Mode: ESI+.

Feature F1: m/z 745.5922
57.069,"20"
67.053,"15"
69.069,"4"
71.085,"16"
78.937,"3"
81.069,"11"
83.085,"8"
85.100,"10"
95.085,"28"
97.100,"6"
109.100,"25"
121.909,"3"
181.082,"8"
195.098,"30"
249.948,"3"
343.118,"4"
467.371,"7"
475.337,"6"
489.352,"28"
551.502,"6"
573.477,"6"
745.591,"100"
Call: Ion formula probably C44H82NaO7+. Retention time: 815 s.
Assigned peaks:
57.069 C4H9+
67.053 C5H7+
69.069 C5H9+
71.085 C5H11+
81.069 C6H9+
83.085 C6H11+
85.100 C6H13+
95.085 C7H11+
97.100 C7H13+
109.100 C8H13+
181.082 C8H14NaO3+
195.098 C9H16NaO3+
467.371 C28H51O5+
475.337 C27H48NaO5+
489.352 C28H50NaO5+
745.591 precursor

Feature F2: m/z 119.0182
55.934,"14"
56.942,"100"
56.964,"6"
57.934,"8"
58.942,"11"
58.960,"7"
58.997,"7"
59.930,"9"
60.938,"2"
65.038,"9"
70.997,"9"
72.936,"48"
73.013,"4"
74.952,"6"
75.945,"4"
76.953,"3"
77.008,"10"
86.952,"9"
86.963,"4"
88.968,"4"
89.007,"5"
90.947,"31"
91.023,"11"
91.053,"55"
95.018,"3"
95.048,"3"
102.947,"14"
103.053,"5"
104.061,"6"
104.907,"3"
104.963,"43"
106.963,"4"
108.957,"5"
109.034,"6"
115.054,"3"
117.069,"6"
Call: Neutral losses: CO to 91.023. Retention time: 815 s.

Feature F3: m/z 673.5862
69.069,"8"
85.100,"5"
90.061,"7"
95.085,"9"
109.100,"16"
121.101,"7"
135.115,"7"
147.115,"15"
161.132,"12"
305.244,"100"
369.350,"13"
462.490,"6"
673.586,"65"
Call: Likely formula C45H78O2 ([M+Na]+, ion C45H78NaO2+). Confidence 0.91. Retention time: 813 s.
Assigned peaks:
69.069 C5H9+
85.100 C6H13+
95.085 C7H11+
109.100 C8H13+
121.101 C9H13+
135.115 C10H15+
147.115 C11H15+
161.132 C12H17+
369.350 C27H45+
673.586 precursor

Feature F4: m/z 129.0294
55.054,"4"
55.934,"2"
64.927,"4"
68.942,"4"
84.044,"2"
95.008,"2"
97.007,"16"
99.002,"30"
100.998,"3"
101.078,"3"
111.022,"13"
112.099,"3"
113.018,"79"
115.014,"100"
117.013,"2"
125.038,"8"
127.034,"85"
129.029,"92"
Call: Likely magnesium adduct ion: MgC6H5N2+. Confidence 0.94. Retention time: 813 s.

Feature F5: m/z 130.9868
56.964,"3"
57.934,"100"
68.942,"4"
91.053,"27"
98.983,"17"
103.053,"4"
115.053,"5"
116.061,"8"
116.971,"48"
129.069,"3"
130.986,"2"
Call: Reads as inorganic or metal-containing ion. Confidence 0.80. Retention time: 814 s.

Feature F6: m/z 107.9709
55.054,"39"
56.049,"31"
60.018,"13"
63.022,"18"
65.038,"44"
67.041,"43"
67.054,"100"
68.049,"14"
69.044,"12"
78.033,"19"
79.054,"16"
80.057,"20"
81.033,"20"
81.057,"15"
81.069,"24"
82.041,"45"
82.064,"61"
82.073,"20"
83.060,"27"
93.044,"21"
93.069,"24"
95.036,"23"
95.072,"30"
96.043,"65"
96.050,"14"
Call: Unassigned. Retention time: 814 s.

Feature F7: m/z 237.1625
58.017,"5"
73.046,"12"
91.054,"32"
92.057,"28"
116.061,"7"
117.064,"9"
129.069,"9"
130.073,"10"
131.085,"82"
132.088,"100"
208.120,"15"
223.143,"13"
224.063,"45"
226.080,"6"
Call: Fragments with one fitting formula: 131.085 C10H11+, 129.069 C10H9+, 91.054 C7H7+. Commonly read as 91.054 (benzyl or tropylium), though other structures fit. Retention time: 816 s.

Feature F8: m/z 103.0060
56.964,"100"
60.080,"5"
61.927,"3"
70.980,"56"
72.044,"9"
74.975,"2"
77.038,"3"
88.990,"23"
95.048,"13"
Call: Likely calcium adduct ion: CaC2H7O2+. Confidence 0.87. Retention time: 813 s.

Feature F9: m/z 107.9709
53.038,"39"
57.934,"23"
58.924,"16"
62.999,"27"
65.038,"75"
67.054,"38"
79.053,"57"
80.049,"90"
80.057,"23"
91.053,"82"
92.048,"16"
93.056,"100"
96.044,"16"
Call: No confident match or formula. Retention time: 813 s.

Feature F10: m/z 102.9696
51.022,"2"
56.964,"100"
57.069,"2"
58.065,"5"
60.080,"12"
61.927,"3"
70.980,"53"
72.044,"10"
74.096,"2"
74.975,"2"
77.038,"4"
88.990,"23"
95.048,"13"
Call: Likely calcium adduct ion: CaCH3O3+. Confidence 0.91. Retention time: 812 s.

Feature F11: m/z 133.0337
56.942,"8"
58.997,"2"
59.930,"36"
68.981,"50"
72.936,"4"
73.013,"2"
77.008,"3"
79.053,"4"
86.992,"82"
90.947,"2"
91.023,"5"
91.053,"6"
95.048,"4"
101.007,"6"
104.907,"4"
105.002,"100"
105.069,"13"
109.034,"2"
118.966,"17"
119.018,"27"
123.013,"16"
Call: Likely magnesium adduct ion: MgC3H9O4+. Confidence 0.97. Retention time: 813 s.

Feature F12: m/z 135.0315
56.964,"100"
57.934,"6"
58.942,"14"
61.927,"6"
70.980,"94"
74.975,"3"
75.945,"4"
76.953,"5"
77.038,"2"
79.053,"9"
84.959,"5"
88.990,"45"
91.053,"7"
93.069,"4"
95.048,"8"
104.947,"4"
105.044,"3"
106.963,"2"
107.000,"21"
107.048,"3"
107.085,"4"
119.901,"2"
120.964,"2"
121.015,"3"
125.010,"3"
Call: Neutral losses: C2H4 to 107.000, C2H6O to 88.990. Retention time: 815 s.

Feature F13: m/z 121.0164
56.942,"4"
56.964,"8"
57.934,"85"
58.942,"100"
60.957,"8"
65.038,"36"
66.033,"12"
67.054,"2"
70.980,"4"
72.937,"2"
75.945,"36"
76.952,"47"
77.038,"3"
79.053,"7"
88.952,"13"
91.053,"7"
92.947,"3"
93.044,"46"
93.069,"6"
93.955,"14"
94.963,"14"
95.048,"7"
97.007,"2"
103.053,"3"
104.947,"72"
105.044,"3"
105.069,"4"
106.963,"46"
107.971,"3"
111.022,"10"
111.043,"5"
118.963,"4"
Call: Reads as inorganic or metal-containing ion. Confidence 0.80. Retention time: 816 s.

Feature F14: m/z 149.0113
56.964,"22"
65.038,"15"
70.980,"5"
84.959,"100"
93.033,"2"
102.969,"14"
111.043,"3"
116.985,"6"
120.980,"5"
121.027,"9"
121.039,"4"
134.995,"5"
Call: Likely calcium adduct ion: CaC3H9O4+. A better scan would help confirm this. Confidence 0.94. Retention time: 814 s.

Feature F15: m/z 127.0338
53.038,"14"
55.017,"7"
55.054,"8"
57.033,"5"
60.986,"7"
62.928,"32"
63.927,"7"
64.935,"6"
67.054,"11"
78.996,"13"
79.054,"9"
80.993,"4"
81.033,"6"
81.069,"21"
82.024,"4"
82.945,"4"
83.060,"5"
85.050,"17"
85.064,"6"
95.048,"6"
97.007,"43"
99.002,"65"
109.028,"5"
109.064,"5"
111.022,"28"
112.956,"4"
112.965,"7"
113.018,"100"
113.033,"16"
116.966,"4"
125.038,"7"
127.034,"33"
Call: Neutral losses: C2H4 to 99.002. Fragments with one fitting formula: 53.038 C4H5+. Retention time: 813 s.

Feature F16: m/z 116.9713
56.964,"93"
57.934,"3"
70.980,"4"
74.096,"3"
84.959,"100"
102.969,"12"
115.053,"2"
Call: Reads as inorganic or metal-containing ion. Confidence 0.80. Retention time: 812 s.

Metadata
MS platform: Orbitrap Fusion Lumos
Run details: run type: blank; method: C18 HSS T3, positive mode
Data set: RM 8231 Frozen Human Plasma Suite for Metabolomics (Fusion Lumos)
